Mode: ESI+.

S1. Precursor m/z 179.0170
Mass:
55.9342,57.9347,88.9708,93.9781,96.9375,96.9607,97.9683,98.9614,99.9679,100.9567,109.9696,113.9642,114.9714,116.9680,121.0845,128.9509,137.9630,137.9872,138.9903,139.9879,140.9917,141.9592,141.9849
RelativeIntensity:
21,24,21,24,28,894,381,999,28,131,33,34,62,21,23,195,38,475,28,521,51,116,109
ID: Likely inorganic or metal-containing ion. (p = 0.80). Retention 2.5 min.

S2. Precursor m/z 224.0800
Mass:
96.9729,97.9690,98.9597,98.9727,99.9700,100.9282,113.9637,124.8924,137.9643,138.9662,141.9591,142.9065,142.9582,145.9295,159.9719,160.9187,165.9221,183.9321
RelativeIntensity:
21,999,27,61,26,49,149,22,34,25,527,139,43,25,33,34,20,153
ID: Likely inorganic or metal-containing ion. (p = 0.80). Retention 2.3 min.

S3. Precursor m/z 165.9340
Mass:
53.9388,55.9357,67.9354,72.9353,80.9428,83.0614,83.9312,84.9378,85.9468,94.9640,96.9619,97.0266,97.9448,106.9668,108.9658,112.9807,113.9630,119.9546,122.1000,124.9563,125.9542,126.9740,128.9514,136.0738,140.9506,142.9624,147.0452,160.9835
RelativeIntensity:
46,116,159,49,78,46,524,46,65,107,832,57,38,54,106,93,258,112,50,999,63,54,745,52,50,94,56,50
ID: Likely inorganic or metal-containing ion. (p = 0.80). Retention 2.4 min.

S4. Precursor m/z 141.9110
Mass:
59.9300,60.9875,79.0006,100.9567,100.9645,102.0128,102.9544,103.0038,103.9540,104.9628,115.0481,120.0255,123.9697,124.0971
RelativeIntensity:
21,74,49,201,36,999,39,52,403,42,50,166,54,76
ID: Likely inorganic or metal-containing ion. (p = 0.80). Retention 2.6 min.

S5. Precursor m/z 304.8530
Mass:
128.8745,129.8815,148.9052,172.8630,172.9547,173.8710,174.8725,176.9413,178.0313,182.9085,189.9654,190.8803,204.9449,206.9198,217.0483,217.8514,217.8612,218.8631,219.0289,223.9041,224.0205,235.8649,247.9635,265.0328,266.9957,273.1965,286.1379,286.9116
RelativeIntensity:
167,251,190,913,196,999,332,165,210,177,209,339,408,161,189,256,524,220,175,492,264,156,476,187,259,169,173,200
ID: Best ion formula, uncertain: C6H3BrKO5S+. Retention 2.3 min.

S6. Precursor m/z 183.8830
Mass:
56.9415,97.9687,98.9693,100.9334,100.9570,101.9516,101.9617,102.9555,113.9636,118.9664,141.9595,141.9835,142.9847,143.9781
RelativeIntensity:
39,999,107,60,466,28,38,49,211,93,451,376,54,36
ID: Likely inorganic or metal-containing ion. (p = 0.80). Retention 2.3 min.

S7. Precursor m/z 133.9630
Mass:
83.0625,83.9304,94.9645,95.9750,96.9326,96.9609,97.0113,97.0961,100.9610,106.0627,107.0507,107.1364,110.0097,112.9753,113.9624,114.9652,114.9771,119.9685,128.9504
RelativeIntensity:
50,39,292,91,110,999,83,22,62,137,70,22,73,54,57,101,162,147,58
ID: Likely inorganic or metal-containing ion. (p = 0.65). Retention 2.2 min.

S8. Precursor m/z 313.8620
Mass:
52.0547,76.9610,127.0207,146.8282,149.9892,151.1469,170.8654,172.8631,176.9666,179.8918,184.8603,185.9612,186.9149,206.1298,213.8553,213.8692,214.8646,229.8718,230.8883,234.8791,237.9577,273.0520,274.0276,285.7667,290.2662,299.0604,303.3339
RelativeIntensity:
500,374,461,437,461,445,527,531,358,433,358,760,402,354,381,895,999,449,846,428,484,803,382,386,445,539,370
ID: Likely inorganic or metal-containing ion. (p = 0.65). Retention 2.2 min.

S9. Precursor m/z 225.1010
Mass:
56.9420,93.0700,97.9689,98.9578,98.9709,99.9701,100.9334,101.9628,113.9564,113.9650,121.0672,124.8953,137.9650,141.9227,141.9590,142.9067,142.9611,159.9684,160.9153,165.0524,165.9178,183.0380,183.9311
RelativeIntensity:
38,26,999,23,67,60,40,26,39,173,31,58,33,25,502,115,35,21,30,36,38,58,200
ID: Likely inorganic or metal-containing ion. (p = 0.80). Retention 2.5 min.

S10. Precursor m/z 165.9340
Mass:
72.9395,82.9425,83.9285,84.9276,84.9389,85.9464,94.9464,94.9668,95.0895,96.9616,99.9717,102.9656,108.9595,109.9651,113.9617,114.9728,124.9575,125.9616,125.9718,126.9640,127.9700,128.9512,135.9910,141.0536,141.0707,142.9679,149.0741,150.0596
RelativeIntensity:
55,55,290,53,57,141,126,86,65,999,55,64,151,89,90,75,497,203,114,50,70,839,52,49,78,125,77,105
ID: Likely inorganic or metal-containing ion. (p = 0.80). Retention 2.5 min.

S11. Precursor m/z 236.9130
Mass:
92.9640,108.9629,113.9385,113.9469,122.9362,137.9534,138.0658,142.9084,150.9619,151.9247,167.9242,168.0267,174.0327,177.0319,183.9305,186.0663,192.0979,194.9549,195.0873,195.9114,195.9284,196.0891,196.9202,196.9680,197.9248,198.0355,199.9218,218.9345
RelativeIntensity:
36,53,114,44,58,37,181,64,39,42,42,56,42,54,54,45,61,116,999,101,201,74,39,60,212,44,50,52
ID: Likely inorganic or metal-containing ion. (p = 0.65). Retention 2.4 min.

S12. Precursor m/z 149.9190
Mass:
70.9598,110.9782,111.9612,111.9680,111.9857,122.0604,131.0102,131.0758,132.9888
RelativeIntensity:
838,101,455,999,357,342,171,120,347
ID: Likely inorganic or metal-containing ion. (p = 0.65). Retention 2.3 min.

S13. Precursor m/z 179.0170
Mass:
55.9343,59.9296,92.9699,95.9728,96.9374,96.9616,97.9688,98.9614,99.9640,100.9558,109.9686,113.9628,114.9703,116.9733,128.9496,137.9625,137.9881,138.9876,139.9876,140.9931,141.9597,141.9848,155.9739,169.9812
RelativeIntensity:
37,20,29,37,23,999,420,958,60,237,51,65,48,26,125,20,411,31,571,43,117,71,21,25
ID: Likely inorganic or metal-containing ion. (p = 0.80). Retention 2.5 min.

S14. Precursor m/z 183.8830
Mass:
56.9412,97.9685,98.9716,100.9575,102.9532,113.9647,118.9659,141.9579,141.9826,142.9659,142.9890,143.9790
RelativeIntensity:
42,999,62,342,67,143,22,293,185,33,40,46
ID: Likely inorganic or metal-containing ion. (p = 0.80). Retention 2.3 min.

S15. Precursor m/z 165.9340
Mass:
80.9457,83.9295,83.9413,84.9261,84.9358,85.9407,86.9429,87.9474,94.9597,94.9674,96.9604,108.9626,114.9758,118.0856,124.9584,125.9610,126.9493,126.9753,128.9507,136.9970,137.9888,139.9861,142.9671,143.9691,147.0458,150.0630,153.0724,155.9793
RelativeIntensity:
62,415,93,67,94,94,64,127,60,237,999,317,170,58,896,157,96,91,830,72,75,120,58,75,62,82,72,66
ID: Likely inorganic or metal-containing ion. (p = 0.65). Retention 2.4 min.

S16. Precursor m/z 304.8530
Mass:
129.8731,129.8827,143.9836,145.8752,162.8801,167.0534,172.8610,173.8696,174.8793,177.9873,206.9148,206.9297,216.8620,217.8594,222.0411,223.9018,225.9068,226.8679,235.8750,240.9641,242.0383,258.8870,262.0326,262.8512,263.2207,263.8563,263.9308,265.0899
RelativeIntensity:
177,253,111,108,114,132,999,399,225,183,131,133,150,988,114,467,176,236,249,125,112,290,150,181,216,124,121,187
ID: Likely inorganic or metal-containing ion. (p = 0.65). Retention 2.3 min.

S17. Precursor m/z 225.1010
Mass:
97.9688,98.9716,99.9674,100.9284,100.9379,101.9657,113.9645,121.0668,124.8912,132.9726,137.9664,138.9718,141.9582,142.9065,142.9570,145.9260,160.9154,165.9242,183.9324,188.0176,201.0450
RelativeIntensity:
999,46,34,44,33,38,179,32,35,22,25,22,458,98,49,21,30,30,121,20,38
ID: Likely inorganic or metal-containing ion. (p = 0.80). Retention 2.5 min.

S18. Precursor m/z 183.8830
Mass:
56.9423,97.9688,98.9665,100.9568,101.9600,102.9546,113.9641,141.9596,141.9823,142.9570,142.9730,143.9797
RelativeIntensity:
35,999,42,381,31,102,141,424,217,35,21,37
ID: Likely inorganic or metal-containing ion. (p = 0.80). Retention 2.3 min.

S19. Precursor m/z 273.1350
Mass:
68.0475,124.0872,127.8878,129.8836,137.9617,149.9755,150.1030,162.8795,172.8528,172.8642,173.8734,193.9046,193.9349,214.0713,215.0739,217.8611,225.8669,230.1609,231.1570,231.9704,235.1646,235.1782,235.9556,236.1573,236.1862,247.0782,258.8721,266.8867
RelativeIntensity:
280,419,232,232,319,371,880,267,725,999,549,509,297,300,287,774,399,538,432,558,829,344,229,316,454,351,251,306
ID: No annotation. Retention 2.5 min.

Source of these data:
Instrument: Xevo TQ MS
This injection: run type: blank
Dataset: L psaliote H35 pure compared on three substrates
